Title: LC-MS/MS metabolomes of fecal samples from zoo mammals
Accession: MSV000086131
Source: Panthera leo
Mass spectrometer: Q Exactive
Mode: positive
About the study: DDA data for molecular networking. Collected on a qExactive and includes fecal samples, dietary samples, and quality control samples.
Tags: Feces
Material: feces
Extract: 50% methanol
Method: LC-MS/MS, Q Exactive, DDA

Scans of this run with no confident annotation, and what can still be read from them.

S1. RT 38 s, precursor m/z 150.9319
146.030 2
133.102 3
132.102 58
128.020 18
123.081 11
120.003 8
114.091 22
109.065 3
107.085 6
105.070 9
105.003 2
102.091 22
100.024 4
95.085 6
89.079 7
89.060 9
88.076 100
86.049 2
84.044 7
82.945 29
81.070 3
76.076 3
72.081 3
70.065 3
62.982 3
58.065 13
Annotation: Not annotated.

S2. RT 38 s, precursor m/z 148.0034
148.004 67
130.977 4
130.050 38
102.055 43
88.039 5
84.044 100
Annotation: Ion formula C2H7NNaO3S+; adduct and structure open. This ion alone may not settle the call. Some main peaks are unassigned, so the spectrum may be mixed.

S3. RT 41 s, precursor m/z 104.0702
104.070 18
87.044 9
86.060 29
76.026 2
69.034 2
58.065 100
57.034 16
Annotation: Tentatively 3-aminoisobutanoic acid, CC(CN)C(=O)O (C4H9NO2, [M+H]+). Estimated probability 0.70.
Ranked candidates for C4H9NO2 [M+H]+: 3-aminoisobutanoic acid, CC(CN)C(=O)O (0.70) | none of these (0.30)
Peaks: 104.070 C4H10NO2+ (precursor) | 87.044 C4H7O2+ loss of NH3 | 86.060 C4H8NO+ loss of H2O | 58.065 C3H8N+ loss of CH2O2 | 57.034 C3H5O+ loss of CH5NO

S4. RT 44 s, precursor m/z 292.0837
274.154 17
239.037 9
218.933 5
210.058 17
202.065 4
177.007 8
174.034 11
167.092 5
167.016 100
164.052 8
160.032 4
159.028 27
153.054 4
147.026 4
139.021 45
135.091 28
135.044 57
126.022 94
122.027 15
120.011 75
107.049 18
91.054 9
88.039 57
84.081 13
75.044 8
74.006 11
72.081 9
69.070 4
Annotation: Tentatively Hawkinsin, NC(CSC1CC(O)C=CC1(O)CC(=O)O)C(=O)O (C11H17NO6S, [M+H]+). Estimated probability 0.56.
Ranked candidates for C11H17NO6S [M+H]+: Hawkinsin, NC(CSC1CC(O)C=CC1(O)CC(=O)O)C(=O)O (0.56) | none of these (0.44)
Peaks: 239.037 C11H11O4S+ loss of 2 H2O + NH3 | 210.058 C10H12NO2S+ loss of CH6O4 | 167.092 C6H15O5+ loss of C5H3NOS | 167.016 C8H7O2S+ loss of C3H11NO4 | 164.052 C9H10NS+ loss of C2H8O6 | 159.028 C6H7O5+ loss of C5H11NOS | 147.026 C9H7S+ loss of C2H11NO6 | 139.021 C7H7OS+ loss of C4H11NO5 | 135.044 C8H7O2+ loss of C3H11NO4S | 126.022 C2H8NO3S+ loss of C9H10O3 | 122.027 C3H8NO2S+ loss of C8H10O4 | 120.011 C3H6NO2S+ loss of C8H12O4 | 107.049 C7H7O+ loss of C4H11NO5S | 91.054 C7H7+ | 88.039 C3H6NO2+ | 84.081 C5H10N+ | 75.044 C3H7O2+ | 74.006 C2H4NS+ | 72.081 C4H10N+

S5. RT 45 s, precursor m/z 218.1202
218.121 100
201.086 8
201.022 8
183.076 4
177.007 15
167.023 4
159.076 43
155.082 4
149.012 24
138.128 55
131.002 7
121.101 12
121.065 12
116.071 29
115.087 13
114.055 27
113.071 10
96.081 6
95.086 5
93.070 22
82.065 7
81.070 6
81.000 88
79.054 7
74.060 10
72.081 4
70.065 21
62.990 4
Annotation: Ion C10H20NO2S+, likely [M+H]+ of C10H19NO2S; structure open. Estimated probability 0.89.
Ranked candidates for C10H19NO2S [M+H]+: 9-methylsulfonylnonanenitrile, CS(=O)(=O)CCCCCCCCC#N (0.46) | none of these (0.54)
Peaks: 218.121 C10H20NO2S+ (precursor) | 138.128 C9H16N+ loss of CH4O2S | 121.101 C9H13+ loss of CH7NO2S | 121.065 C8H9O+ loss of C2H11NOS | 116.071 C5H10NO2+ loss of C5H10S | 114.055 C5H8NO2+ loss of C5H12S | 96.081 C6H10N+ loss of C4H10O2S | 95.086 C7H11+ loss of C3H9NO2S | 93.070 C7H9+ loss of C3H11NO2S | 82.065 C5H8N+ loss of C5H12O2S | 81.070 C6H9+ loss of C4H11NO2S | 81.000 CH5O2S+ loss of C9H15N | 79.054 C6H7+ loss of C4H13NO2S | 74.060 C3H8NO+ loss of C7H12OS | 72.081 C4H10N+ loss of C6H10O2S | 70.065 C4H8N+ loss of C6H12O2S | 62.990 CH3OS+ loss of C9H17NO

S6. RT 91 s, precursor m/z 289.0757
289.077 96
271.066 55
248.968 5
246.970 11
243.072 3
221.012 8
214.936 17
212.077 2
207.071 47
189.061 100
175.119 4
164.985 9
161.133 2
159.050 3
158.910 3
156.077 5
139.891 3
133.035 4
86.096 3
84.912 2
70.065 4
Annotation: Tentative formulas, best first: C12H18ClN2O2S+, score 0.45; C11H18N2O3PS+, score 0.14. Mass differences fit H2O to 271.066.

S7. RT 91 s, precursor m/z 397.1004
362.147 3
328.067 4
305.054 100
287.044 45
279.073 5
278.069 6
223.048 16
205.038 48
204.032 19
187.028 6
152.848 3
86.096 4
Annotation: Not annotated.

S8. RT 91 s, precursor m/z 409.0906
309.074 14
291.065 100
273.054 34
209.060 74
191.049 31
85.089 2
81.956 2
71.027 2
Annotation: Ion formula probably C22H17O8+. Estimated probability 0.50.
Peaks: 291.065 C18H11O4+ loss of C4H6O4 | 209.060 C14H9O2+
